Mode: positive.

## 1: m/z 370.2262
[85.1011,31]
[86.0600,78] (C4H8NO+)
[88.0757,50] (C4H10NO+)
[104.0705,95] (C4H10NO2+)
[118.0858,17]
[122.0813,98] (C4H12NO3+)
[123.0420,16]
[123.0733,17]
[124.0868,40]
[137.0567,17]
[151.8544,14]
[154.0168,65] (C3H8NO4S+)
[154.0285,17]
[168.0327,84] (C4H10NO4S+)
[184.0278,38] (C4H10NO5S+)
[198.0433,39] (C5H12NO5S+)
[202.0380,330] (C4H12NO6S+)
[230.7542,16]
[242.2479,164] (C15H32NO+)
[272.2579,32]
[290.2691,828] (C16H36NO3+ loss of SO3)
[322.2050,168] (C15H32NO4S+ loss of CH4O2)
[370.2264,1000] (precursor)
Likely formula C16H35NO6S ([M+H]+, ion C16H36NO6S+). Likely class: Organic sulfuric acids and derivatives. (p = 0.90). Eluted at 460 s.
Chance of each structure for C16H35NO6S [M+H]+: CCCCCCCCCCCC[N+]([O-])(CCO)CCOS(=O)(=O)O (in silico) (22%) | something else (78%)

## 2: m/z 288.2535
[85.1013,7]
[86.0601,19]
[88.0757,5]
[98.0600,7]
[98.0965,6]
[102.0550,198] (C4H8NO2+)
[103.0628,9]
[116.0706,529] (C5H10NO2+)
[120.0655,9]
[210.2216,21]
[252.2320,7]
[270.2427,36] (C16H32NO2+ loss of H2O)
[288.2534,1000] (precursor)
[M+H]+ of C16H33NO3; a weak lead is 2-(dodecylamino)-3-hydroxybutanoic acid, CCCCCCCCCCCCNC(C(=O)O)C(C)O or something close to it. (p = 0.59). Eluted at 459 s.
Chance of each structure for C16H33NO3 [M+H]+: 2-(dodecylamino)-3-hydroxybutanoic acid, CCCCCCCCCCCCNC(C(=O)O)C(C)O (59%) | something else (41%)

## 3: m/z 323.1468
[95.0853,25] (C7H11+)
[97.0655,20] (C6H9O+)
[123.0417,80] (C5H8NaO2+)
[131.0562,21]
[137.0578,38] (C6H10NaO2+)
[153.0759,20] (C5H13O5+)
[177.0882,32] (C9H14NaO2+)
[179.0672,25] (C8H12NaO3+)
[191.0677,31] (C9H12NaO3+)
[193.0835,65] (C9H14NaO3+)
[209.0786,73] (C9H14NaO4+)
[219.1010,20] (C13H15O3+)
[235.0955,21]
[235.1311,119] (C12H20NaO3+ loss of C3H4O3)
[237.1095,27] (C11H18NaO4+ loss of C4H6O2)
[249.1075,20]
[263.1237,30]
[265.1048,172] (C12H18NaO5+ loss of C3H6O)
[265.1754,21]
[277.1419,21] (C14H22NaO4+ loss of CH2O2)
[297.7694,20]
[323.1468,1000] (precursor)
Likely formula C15H24O6 ([M+Na]+, ion C15H24NaO6+). (p = 0.87). Eluted at 455 s.

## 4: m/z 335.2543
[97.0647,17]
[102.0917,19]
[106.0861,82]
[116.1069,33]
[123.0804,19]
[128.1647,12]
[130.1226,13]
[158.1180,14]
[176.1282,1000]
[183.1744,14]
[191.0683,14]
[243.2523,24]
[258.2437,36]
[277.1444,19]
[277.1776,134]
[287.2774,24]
Low-mass fragments fit 106.0861 C4H12NO2+. Formula candidates: C16H35N2O5+, score 0.17. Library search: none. Eluted at 450 s.

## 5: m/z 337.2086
[108.0485,14]
[123.0414,35] (C5H8NaO2+)
[123.0806,18]
[138.0159,58] (C4H5NNaO3+)
[146.0149,14]
[155.0426,528] (C4H8N2NaO3+)
[163.0725,15]
[221.1156,29] (C11H18NaO3+)
[225.8636,17]
[233.0252,16]
[235.1302,17]
[249.1087,17]
[263.1590,17]
[279.1203,62]
[279.1562,22] (C14H24NaO4+ loss of C2H6N2)
[294.2975,15]
[294.3347,14]
[320.1830,207] (C16H27NNaO4+ loss of NH3)
[337.2090,1000] (precursor)
Likely Asn-C12:0, CCCCCCCCCCCC(=O)NC(CC(N)=O)C(=O)O or a close isomer (C16H30N2O4, [M+Na]+). Likely class: Carboxylic acids and derivatives. (p = 0.79). Eluted at 469 s.
Chance of each structure for C16H30N2O4 [M+Na]+: Asn-C12:0, CCCCCCCCCCCC(=O)NC(CC(N)=O)C(=O)O (16%) | something else (84%)

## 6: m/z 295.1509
[90.9767,877]
[97.0647,60] (C6H9O+)
[99.0441,39] (C5H7O2+)
[109.1013,47] (C8H13+)
[119.0854,32]
[121.1013,35]
[123.0417,353] (C5H8NaO2+)
[123.0802,87] (C8H11O+)
[137.0585,86]
[137.0961,55] (C9H13O+)
[149.0234,112]
[149.1328,35]
[158.9641,359]
[159.1177,32]
[179.0678,275] (C8H12NaO3+)
[179.1053,42] (C9H16NaO2+)
[181.0836,134] (C8H14NaO3+)
[195.0994,312] (C9H16NaO3+)
[221.1164,95] (C13H17O3+ loss of CH7NaO2)
[223.0940,33]
[226.9517,48]
[235.1296,37] (C12H20NaO3+ loss of C2H4O2)
[237.1098,894] (C11H18NaO4+ loss of C3H6O)
[246.1572,30]
[249.1113,32]
[263.1260,36]
[277.1803,88]
[295.1517,1000] (precursor)
Tentative composition C14H24NaO5+. (p = 0.58). Eluted at 453 s.

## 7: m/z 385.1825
[97.0646,83] (C6H9O+)
[113.8669,79]
[121.0631,113] (C6H10NaO+)
[121.1009,67] (C9H13+)
[123.0416,1000] (C5H8NaO2+)
[123.0805,85] (C8H11O+)
[125.0204,65] (C4H6NaO3+)
[137.0571,468] (C6H10NaO2+)
[139.0728,87] (C6H12NaO2+)
[177.0900,82]
[179.0677,123] (C8H12NaO3+)
[179.1047,101] (C9H16NaO2+)
[181.0834,210] (C8H14NaO3+)
[183.0629,98] (C7H12NaO4+)
[193.0835,133] (C9H14NaO3+)
[195.0995,76] (C9H16NaO3+)
[197.0775,297]
[218.0079,79]
[237.1095,490] (C11H18NaO4+)
[251.1258,87] (C12H20NaO4+)
[253.1040,79] (C11H18NaO5+)
[255.1197,169] (C11H20NaO5+)
[311.1469,262] (C14H24NaO6+ loss of C3H6O2)
[385.1819,743] (precursor)
Tentative composition C17H30NaO8+. (p = 0.62). Eluted at 472 s.

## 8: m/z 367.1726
[97.0650,89] (C6H9O+)
[109.9696,50]
[121.0623,260] (C6H10NaO+)
[123.0416,1000] (C5H8NaO2+)
[123.0805,103] (C8H11O+)
[125.0206,55] (C4H6NaO3+)
[136.0964,48]
[137.0572,509] (C6H10NaO2+)
[159.1050,44]
[163.0735,59] (C8H12NaO2+)
[164.0810,73]
[165.0509,54]
[177.0891,100] (C9H14NaO2+)
[179.0683,226] (C8H12NaO3+)
[181.0833,105] (C8H14NaO3+)
[193.0816,104]
[195.0995,103] (C9H16NaO3+)
[209.0789,97] (C9H14NaO4+)
[235.1300,74] (C12H20NaO3+)
[237.1099,888] (C11H18NaO4+)
[249.1100,88] (C12H18NaO4+)
[253.1041,62] (C11H18NaO5+)
[293.1360,174] (C14H22NaO5+ loss of C3H6O2)
[358.9799,47]
[367.1722,569] (precursor)
Likely formula C17H28O7 ([M+Na]+, ion C17H28NaO7+). (p = 0.83). Eluted at 467 s.

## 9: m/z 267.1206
[81.0700,111] (C6H9+)
[83.0857,106] (C6H11+)
[85.0647,105] (C5H9O+)
[93.0698,65] (C7H9+)
[95.0856,229] (C7H11+)
[107.0854,269] (C8H11+)
[109.1012,642] (C8H13+)
[119.0855,44] (C9H11+)
[121.1011,227] (C9H13+)
[123.0417,97] (C5H8NaO2+)
[123.0805,114] (C8H11O+)
[123.1166,263] (C9H15+)
[125.0958,50] (C8H13O+)
[127.1115,89] (C8H15O+)
[135.1168,214] (C10H15+)
[137.0580,92] (C6H10NaO2+)
[137.1321,64] (C10H17+)
[147.1164,54] (C11H15+)
[151.1481,69]
[175.1476,83]
[179.0681,91] (C8H12NaO3+ loss of C4H8O2)
[179.1046,130] (C9H16NaO2+ loss of C3H4O3)
[191.1797,184]
[193.0831,149] (C9H14NaO3+ loss of C3H6O2)
[209.0787,267] (C9H14NaO4+ loss of C3H6O)
[209.1172,43] (C12H17O3+ loss of H3NaO2)
[231.2104,86]
[267.1206,1000] (precursor)
Tentative composition C12H20NaO5+. A better scan would help confirm this. (p = 0.72). Eluted at 479 s.

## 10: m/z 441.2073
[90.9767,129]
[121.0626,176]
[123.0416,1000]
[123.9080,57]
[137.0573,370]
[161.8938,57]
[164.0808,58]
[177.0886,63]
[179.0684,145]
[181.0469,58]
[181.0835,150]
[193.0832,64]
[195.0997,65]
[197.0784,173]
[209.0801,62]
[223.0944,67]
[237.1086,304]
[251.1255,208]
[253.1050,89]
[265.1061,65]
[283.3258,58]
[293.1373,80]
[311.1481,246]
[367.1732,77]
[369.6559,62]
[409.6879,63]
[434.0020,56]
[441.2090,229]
Reads as magnesium adduct ion (MgC17H34N2O8Na+). (p = 0.56). Eluted at 473 s.

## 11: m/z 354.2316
[88.0757,63] (C4H10NO+)
[102.0914,26]
[106.0862,50] (C4H12NO2+)
[168.0325,18]
[186.0430,27]
[256.2639,117] (C16H34NO+ loss of H2O4S)
[274.2740,1000] (C16H36NO2+ loss of SO3)
[336.2207,15]
[354.2310,446] (precursor)
Likely formula C16H35NO5S ([M+H]+, ion C16H36NO5S+). Likely class: Organic sulfuric acids and derivatives. (p = 0.85). Eluted at 460 s.
Chance of each structure for C16H35NO5S [M+H]+: CCCCCCCCCCCCN(CCO)CCOS(=O)(=O)O (in silico) (14%) | something else (86%)

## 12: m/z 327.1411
[81.0698,85] (C6H9+)
[82.9053,55]
[97.0645,66] (C6H9O+)
[97.1162,62]
[98.9844,427]
[101.1258,75]
[121.0626,385] (C6H10NaO+)
[121.1012,77] (C9H13+)
[123.0415,1000] (C5H8NaO2+)
[123.0804,84] (C8H11O+)
[125.0208,177] (C4H6NaO3+)
[137.0572,940] (C6H10NaO2+)
[139.0737,101] (C6H12NaO2+)
[153.0524,64] (C6H10NaO3+)
[155.0681,61] (C6H12NaO3+)
[163.0728,82] (C8H12NaO2+)
[174.9920,72]
[179.0676,161] (C8H12NaO3+)
[181.0839,146] (C8H14NaO3+)
[195.0988,150] (C9H16NaO3+)
[197.0781,726] (C8H14NaO4+)
[221.1760,77]
[223.0932,77]
[237.1100,136] (C11H18NaO4+ loss of C3H6O3)
[253.1042,226] (C11H18NaO5+ loss of C3H6O2)
[253.1411,96] (C12H22NaO4+ loss of C2H2O3)
[269.1353,96] (C12H22NaO5+ loss of C2H2O2)
[327.1409,542] (precursor)
Likely formula C14H24O7 ([M+Na]+, ion C14H24NaO7+). (p = 0.85). Eluted at 472 s.

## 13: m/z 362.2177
[81.0700,68] (C6H9+)
[85.0650,243] (C5H9O+)
[93.0700,77] (C7H9+)
[95.0492,107] (C6H7O+)
[95.0854,155] (C7H11+)
[97.0648,822] (C6H9O+)
[99.0441,1000] (C5H7O2+)
[99.0809,84] (C6H11O+)
[101.0597,368] (C5H9O2+)
[109.1014,93] (C8H13+)
[111.0807,308] (C7H11O+)
[113.0598,391] (C6H9O2+)
[115.0755,155] (C6H11O2+)
[121.1016,104] (C9H13+)
[123.0807,281] (C8H11O+)
[124.9523,820]
[131.0700,167] (C6H11O3+)
[137.0958,72] (C9H13O+)
[139.0751,89] (C8H11O2+)
[141.0914,96] (C8H13O2+)
[142.9631,341]
[153.0907,68] (C9H13O2+)
[157.0866,157] (C8H13O3+)
[196.7679,63]
[242.2482,74]
[261.0782,283]
[279.0879,371]
[321.0984,112]
Tentative composition C17H32NO7+. (p = 0.64). Eluted at 460 s.
Chance of each structure for C17H28O7 [M+NH4]+: Monic acid A, CC(=CC(=O)O)CC1OCC(CC2OC2C(C)C(C)O)C(O)C1O (20%) | [6-oxo-6-(2-prop-2-enoyloxyethoxy)hexyl] 6-hydroxyhexanoate, C=CC(=O)OCCOC(=O)CCCCCOC(=O)CCCCCO (10%) | something else (70%)

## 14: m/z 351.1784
[78.0794,31]
[90.9764,97]
[123.0416,273] (C5H8NaO2+)
[123.0802,41] (C8H11O+)
[137.0571,45] (C6H10NaO2+)
[163.0744,35]
[179.0675,94] (C8H12NaO3+)
[181.0841,45] (C8H14NaO3+)
[193.0839,82] (C9H14NaO3+)
[221.1141,36] (C11H18NaO3+)
[233.1144,50] (C12H18NaO3+)
[235.0942,143] (C11H16NaO4+)
[235.1300,52] (C12H20NaO3+)
[237.1098,99] (C11H18NaO4+)
[249.1448,41]
[277.1418,75] (C14H22NaO4+ loss of C3H6O2)
[277.1757,46]
[291.1599,60] (C17H23O4+ loss of H5NaO2)
[291.1932,50]
[293.1360,508] (C14H22NaO5+ loss of C3H6O)
[293.1678,58]
[312.7712,33]
[331.3105,31]
[351.1776,1000] (precursor)
Likely formula C17H28O6 ([M+Na]+, ion C17H28NaO6+). (p = 0.84). Eluted at 476 s.

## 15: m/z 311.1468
[90.9769,37]
[95.0855,37]
[97.0650,37]
[99.0444,43] (C5H7O2+)
[107.0859,43] (C8H11+)
[111.0804,43] (C7H11O+)
[121.0628,40] (C6H10NaO+)
[123.0416,658] (C5H8NaO2+)
[123.0805,68] (C8H11O+)
[125.0216,45] (C4H6NaO3+)
[137.0575,212] (C6H10NaO2+)
[138.0659,39]
[153.0544,71] (C8H9O3+)
[163.0734,39]
[165.0533,37]
[179.0681,180] (C8H12NaO3+)
[181.0837,397] (C8H14NaO3+)
[193.0838,126] (C9H14NaO3+)
[195.0993,35]
[197.0786,69] (C8H14NaO4+)
[209.1173,608] (C12H17O3+)
[237.1111,988]
[251.1258,43] (C12H20NaO4+ loss of C2H4O2)
[253.1042,89] (C11H18NaO5+ loss of C3H6O)
[253.1407,62] (C12H22NaO4+ loss of C2H2O2)
[255.1232,100] (C13H19O5+ loss of CH5NaO)
[293.1770,44]
[311.1464,1000] (precursor)
Tentative composition C14H24NaO6+. (p = 0.61). Eluted at 455 s.

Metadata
Organism: Escherichia coli
Mass spectrometer: Q Exactive
Preparation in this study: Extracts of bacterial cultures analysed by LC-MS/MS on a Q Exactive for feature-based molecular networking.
Strain: Nissle
Title: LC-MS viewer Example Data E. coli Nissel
